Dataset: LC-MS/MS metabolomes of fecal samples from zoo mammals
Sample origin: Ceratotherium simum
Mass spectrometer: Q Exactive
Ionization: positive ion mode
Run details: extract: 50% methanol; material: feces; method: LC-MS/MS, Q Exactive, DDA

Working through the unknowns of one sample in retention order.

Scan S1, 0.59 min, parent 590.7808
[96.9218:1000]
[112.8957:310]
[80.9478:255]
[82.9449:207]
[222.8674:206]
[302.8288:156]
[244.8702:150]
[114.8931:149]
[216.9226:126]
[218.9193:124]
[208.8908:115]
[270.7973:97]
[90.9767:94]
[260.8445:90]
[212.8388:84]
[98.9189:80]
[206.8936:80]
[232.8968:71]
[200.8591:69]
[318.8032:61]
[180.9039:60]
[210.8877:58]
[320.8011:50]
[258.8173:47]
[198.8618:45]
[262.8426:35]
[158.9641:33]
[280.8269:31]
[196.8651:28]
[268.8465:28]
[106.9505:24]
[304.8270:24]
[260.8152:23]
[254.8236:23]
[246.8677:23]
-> Likely inorganic or metal-containing ion. (p = 0.65)

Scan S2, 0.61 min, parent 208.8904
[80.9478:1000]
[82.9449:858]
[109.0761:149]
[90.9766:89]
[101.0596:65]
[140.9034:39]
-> Likely inorganic or metal-containing ion. (p = 0.80)

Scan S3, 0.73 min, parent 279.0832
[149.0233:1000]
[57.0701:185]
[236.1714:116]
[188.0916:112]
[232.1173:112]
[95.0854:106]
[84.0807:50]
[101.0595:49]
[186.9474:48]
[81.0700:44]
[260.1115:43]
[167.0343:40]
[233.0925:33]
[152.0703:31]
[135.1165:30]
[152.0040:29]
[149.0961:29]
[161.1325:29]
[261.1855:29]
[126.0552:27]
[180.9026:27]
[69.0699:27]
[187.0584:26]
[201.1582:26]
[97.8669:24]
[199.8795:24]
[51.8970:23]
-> Ion formula probably C12H16NaO6+. (p = 0.59).
Fragment ions: 149.0233 C8H5O3+ | 101.0595 C5H9O2+ | 95.0854 C7H11+ | 81.0700 C6H9+ | 57.0701 C4H9+

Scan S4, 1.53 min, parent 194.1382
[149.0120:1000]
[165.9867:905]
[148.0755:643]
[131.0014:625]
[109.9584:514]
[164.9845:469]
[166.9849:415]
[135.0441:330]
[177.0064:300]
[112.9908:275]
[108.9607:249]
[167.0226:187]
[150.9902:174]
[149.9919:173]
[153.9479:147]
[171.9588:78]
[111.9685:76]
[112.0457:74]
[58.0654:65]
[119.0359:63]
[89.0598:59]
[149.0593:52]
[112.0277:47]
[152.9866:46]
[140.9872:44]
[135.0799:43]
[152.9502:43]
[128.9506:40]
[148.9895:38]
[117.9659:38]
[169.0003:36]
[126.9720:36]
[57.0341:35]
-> Ion formula probably C8H20NO4+. Another ion of the same compound would help confirm this. Some main peaks are unassigned, so the spectrum may be mixed.

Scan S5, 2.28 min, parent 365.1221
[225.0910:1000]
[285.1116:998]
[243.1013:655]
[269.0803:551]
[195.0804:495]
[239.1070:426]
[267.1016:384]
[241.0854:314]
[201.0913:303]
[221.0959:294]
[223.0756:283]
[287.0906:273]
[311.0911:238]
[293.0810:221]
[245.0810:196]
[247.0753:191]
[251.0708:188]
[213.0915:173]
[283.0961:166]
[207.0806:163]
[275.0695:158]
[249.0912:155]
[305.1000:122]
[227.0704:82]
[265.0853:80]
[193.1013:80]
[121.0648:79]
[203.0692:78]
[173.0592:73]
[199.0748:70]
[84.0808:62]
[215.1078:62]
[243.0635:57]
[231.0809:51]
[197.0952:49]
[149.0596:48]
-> Ion formula probably C18H21O8+. (p = 0.59).
Fragment ions: 311.0911 C18H15O5+ | 293.0810 C18H13O4+ | 287.0906 C16H15O5+ | 285.1116 C17H17O4+ | 283.0961 C17H15O4+ | 275.0695 C18H11O3+ | 269.0803 C16H13O4+ | 267.1016 C17H15O3+ | 265.0853 C17H13O3+ | 251.0708 C16H11O3+ | 249.0912 C17H13O2+ | 247.0753 C17H11O2+ | 245.0810 C14H13O4+ | 243.1013 C15H15O3+ | 241.0854 C15H13O3+ | 239.1070 C16H15O2+ | 231.0809 C17H11O+ | 227.0704 C14H11O3+ | 225.0910 C15H13O2+ | 223.0756 C15H11O2+ | 221.0959 C16H13O+ | 213.0915 C14H13O2+ | 207.0806 C15H11O+ | 203.0692 C12H11O3+ | 201.0913 C13H13O2+ | 199.0748 C13H11O2+ | 197.0952 C14H13O+ | 195.0804 C14H11O+ | 193.1013 C15H13+ | 173.0592 C11H9O2+ | 149.0596 C9H9O2+ | 121.0648 C8H9O+

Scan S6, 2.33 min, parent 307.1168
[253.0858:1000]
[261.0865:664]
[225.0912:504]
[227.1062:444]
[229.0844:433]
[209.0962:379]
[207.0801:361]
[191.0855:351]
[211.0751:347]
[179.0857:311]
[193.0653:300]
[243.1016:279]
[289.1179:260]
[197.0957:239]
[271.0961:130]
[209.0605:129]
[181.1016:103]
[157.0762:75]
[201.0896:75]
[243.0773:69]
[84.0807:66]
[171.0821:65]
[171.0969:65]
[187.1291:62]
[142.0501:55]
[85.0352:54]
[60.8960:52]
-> Mass differences fit 2 H2O to 271.0961, 3 H2O to 253.0858, CH2O2 + H2O to 243.1016. Low-mass fragments fit 157.0762 C10H9N2+, 142.0501 C6H8NO3+, 84.0807 C5H10N+.

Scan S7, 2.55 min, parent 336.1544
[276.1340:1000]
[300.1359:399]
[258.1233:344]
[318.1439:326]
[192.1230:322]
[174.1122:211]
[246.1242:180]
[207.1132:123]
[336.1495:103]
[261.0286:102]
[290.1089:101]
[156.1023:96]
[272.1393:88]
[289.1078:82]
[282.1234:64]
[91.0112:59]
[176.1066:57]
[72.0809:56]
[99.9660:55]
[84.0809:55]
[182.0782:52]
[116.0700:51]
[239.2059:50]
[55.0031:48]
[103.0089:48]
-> Likely formula C16H21N3O5 ([M+H]+, ion C16H22N3O5+). (p = 0.79).
Fragment ions: 318.1439 C16H20N3O4+ | 282.1234 C16H16N3O2+ | 276.1340 C14H18N3O3+ | 272.1393 C15H18N3O2+ | 258.1233 C14H16N3O2+ | 246.1242 C13H16N3O2+ | 207.1132 C11H15N2O2+ | 192.1230 C8H18NO4+ | 176.1066 C11H14NO+ | 174.1122 C8H16NO3+ | 156.1023 C8H14NO2+ | 116.0700 C5H10NO2+ | 84.0809 C5H10N+ | 72.0809 C4H10N+

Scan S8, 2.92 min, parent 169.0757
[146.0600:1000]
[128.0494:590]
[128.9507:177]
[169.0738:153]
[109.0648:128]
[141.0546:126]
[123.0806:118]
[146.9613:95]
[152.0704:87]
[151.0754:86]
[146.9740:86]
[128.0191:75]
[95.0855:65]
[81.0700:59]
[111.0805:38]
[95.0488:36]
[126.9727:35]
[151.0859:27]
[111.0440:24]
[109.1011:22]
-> Low-mass fragments fit 128.0494 C9H6N+.

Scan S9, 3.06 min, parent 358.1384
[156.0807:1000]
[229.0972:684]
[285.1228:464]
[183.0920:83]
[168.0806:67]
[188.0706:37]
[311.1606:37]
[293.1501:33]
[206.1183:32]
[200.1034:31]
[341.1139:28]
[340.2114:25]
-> Ion formula probably C18H20N3O5+. (p = 0.68).
Fragment ions: 285.1228 C16H17N2O3+ | 229.0972 C13H13N2O2+ | 183.0920 C12H11N2+ | 168.0806 C12H10N+ | 156.0807 C11H10N+

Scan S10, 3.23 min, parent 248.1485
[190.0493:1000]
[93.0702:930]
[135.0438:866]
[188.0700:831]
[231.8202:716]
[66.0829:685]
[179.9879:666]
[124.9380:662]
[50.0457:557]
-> The ion is C11H22NO5+. This scan alone may not settle the call.

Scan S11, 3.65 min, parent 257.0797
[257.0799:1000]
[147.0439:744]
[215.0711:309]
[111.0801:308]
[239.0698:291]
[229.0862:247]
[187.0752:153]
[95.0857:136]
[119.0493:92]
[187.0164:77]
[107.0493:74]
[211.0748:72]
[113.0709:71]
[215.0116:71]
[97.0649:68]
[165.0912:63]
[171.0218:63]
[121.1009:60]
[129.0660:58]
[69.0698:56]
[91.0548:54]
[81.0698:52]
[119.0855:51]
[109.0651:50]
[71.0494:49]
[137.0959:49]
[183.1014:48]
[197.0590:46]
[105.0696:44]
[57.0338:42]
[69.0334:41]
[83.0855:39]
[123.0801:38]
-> Likely formula C15H12O4 ([M+H]+, ion C15H13O4+). (p = 0.83).
Fragment ions: 257.0799 C15H13O4+ (precursor) | 239.0698 C15H11O3+ | 229.0862 C14H13O3+ | 215.0711 C13H11O3+ | 211.0748 C14H11O2+ | 197.0590 C13H9O2+ | 187.0752 C12H11O2+ | 147.0439 C9H7O2+ | 119.0493 C8H7O+ | 109.0651 C7H9O+ | 107.0493 C7H7O+ | 105.0696 C8H9+ | 91.0548 C7H7+ | 71.0494 C4H7O+ | 69.0334 C4H5O+ | 57.0338 C3H5O+

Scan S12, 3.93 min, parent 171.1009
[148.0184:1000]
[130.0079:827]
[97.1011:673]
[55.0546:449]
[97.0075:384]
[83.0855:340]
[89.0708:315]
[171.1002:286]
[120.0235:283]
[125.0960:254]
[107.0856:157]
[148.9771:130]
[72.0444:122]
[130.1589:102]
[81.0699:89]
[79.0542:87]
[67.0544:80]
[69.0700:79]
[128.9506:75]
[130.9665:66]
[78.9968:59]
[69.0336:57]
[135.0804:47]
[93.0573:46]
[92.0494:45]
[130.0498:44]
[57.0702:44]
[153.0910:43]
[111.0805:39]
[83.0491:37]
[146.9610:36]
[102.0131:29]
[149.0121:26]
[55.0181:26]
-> The ion is C9H15O3+.

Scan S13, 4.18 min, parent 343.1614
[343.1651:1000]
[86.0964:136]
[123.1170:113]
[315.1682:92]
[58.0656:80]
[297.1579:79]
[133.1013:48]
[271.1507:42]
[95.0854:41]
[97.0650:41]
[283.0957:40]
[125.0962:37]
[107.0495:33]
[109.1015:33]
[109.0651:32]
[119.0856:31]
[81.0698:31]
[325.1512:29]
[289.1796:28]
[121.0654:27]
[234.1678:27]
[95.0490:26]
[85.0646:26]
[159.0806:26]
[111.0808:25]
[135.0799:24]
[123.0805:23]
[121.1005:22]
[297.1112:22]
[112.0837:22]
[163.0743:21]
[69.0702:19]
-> Mass differences fit H2O to 325.1512, CO to 315.1682, CH2O2 to 297.1579. Low-mass fragments fit 133.1013 C10H13+, 125.0962 C8H13O+, 123.1170 C9H15+, 123.0805 C8H11O+, 119.0856 C9H11+, 111.0808 C7H11O+, 109.1015 C8H13+, 109.0651 C7H9O+, 107.0495 C7H7O+, 97.0650 C6H9O+, 95.0854 C7H11+, 95.0490 C6H7O+, 86.0964 C5H12N+, 85.0646 C5H9O+, 81.0698 C6H9+, 69.0702 C5H9+, 58.0656 C3H8N+. Often a marker: 86.0964 (leucine or isoleucine immonium); isomers are possible.

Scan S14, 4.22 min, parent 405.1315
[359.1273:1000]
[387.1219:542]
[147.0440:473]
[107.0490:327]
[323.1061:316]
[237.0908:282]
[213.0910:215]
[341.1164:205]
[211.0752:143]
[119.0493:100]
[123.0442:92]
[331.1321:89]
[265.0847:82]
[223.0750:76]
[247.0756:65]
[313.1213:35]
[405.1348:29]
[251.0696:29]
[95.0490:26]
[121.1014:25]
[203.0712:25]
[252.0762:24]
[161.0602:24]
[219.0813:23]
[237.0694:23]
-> Likely formula C24H20O6 ([M+H]+, ion C24H21O6+). (p = 0.86).
Fragment ions: 405.1348 C24H21O6+ (precursor) | 387.1219 C24H19O5+ | 359.1273 C23H19O4+ | 341.1164 C23H17O3+ | 331.1321 C22H19O3+ | 323.1061 C23H15O2+ | 247.0756 C17H11O2+ | 237.0908 C16H13O2+ | 223.0750 C15H11O2+ | 213.0910 C14H13O2+ | 211.0752 C14H11O2+ | 147.0440 C9H7O2+ | 123.0442 C7H7O2+ | 119.0493 C8H7O+ | 107.0490 C7H7O+

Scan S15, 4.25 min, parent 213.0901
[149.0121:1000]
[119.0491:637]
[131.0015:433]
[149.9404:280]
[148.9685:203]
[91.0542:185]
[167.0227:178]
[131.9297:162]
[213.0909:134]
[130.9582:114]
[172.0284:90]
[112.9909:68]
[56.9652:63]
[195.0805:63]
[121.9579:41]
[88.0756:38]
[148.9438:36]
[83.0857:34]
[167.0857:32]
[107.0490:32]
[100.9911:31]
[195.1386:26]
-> Ion formula probably C14H13O2+. Another ion of the same compound would help confirm this. Some main peaks are unassigned, so the spectrum may be mixed.

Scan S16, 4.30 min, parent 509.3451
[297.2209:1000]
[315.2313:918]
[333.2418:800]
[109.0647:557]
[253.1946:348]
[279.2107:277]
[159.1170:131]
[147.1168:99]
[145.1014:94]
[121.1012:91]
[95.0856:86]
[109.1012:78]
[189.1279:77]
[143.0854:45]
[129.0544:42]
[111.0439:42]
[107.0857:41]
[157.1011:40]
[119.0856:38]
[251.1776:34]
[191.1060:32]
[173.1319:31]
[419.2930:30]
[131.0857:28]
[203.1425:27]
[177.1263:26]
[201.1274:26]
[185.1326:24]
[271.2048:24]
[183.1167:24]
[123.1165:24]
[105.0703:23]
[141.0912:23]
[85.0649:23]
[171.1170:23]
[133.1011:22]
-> Ion formula probably C29H49O7+. (p = 0.83).
Fragment ions: 333.2418 C21H33O3+ | 315.2313 C21H31O2+ | 279.2107 C21H27+ | 253.1946 C19H25+ | 189.1279 C13H17O+ | 159.1170 C12H15+ | 147.1168 C11H15+ | 145.1014 C11H13+ | 143.0854 C11H11+ | 129.0544 C6H9O3+ | 121.1012 C9H13+ | 111.0439 C6H7O2+ | 109.1012 C8H13+ | 109.0647 C7H9O+ | 107.0857 C8H11+ | 95.0856 C7H11+
Chance of each structure for C29H48O7 [M+H]+: C=C1CC2OC(C3C(C(C)C)C(C)C(OC(=O)CCC)C(C)(O)C23)C(C)(OC(=O)CCC)CCC1O 18% | none of these 82%
